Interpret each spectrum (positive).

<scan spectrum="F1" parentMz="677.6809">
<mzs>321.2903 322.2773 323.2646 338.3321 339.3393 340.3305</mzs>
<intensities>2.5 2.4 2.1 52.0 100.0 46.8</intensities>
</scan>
Tentative composition C44H87N2O2+. What was isolated is the M+2 isotope of that ion. RT 37.6 min.

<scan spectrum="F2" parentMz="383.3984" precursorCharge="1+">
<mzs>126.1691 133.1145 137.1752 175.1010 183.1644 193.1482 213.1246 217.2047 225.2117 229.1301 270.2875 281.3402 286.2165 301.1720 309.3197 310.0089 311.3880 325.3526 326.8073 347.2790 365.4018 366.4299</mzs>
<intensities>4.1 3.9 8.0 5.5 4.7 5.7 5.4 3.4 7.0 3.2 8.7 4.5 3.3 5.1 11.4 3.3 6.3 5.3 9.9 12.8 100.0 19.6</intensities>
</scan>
Tentative composition C24H51N2O+. This scan alone may not settle the call. RT 37.6 min.

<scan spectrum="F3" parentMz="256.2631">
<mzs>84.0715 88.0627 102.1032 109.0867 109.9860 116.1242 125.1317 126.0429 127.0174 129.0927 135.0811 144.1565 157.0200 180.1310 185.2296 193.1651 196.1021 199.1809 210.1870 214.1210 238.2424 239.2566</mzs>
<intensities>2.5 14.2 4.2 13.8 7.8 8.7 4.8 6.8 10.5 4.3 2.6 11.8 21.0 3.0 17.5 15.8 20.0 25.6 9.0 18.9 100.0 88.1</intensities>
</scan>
Tentative composition C16H34NO+. This scan alone may not settle the call. Some main peaks are unassigned, so the spectrum may be mixed. RT 37.7 min.

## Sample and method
Species: Homo sapiens
MS platform: LTQ Orbitrap Velos
Method: lipidomics, positive mode
Time: 18 hours
Material: Calu-3 2B4 cells
Treatment: MERS-CoV delta4b mutant infection
Title: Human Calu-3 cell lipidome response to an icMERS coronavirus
